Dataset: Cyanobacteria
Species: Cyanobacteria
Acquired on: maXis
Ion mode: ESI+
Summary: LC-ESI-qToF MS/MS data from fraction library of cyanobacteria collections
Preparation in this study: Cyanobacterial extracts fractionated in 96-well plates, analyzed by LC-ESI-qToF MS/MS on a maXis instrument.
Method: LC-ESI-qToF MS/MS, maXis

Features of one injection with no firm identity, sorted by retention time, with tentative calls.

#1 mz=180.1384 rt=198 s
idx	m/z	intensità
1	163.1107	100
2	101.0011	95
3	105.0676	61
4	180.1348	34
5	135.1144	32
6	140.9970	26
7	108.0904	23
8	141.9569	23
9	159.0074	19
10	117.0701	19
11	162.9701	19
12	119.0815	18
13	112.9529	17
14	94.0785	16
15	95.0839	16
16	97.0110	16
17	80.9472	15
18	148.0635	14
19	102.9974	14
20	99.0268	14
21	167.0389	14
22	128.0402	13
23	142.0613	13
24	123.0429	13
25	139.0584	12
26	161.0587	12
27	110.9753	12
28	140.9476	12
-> Best ion formula, uncertain: C11H18NO+. Much of the strong signal is not assigned to this ion.

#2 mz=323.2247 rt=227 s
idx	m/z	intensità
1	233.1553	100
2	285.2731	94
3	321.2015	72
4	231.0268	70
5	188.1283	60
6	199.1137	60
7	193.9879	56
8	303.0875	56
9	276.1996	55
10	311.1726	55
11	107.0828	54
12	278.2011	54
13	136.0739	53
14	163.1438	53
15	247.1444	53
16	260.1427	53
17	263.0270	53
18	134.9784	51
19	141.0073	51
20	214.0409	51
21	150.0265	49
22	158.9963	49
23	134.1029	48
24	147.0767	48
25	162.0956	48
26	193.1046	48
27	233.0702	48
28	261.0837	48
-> Best ion formula, uncertain: C19H31O4+. A better scan would help confirm this.

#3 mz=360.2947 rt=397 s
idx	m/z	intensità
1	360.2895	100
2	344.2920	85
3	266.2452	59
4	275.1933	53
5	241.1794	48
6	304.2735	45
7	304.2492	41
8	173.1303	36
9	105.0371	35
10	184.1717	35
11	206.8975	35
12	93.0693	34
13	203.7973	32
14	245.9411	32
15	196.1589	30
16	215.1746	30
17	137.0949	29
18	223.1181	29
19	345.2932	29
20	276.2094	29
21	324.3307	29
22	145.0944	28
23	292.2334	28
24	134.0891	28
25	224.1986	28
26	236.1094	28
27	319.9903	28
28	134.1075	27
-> Best ion formula, uncertain: C20H42NO2S+. A better scan would help confirm this. Much of the strong signal is not assigned to this ion.

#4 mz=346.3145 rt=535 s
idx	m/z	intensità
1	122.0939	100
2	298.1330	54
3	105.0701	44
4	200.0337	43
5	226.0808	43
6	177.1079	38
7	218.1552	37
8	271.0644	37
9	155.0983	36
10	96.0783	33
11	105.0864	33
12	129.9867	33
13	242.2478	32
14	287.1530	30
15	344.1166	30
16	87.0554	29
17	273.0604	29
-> Best ion formula, uncertain: C23H40NO+. A better scan would help confirm this.

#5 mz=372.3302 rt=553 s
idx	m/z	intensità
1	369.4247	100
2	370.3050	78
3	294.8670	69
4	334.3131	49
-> Best ion formula, uncertain: C25H42NO+. A better scan would help confirm this.
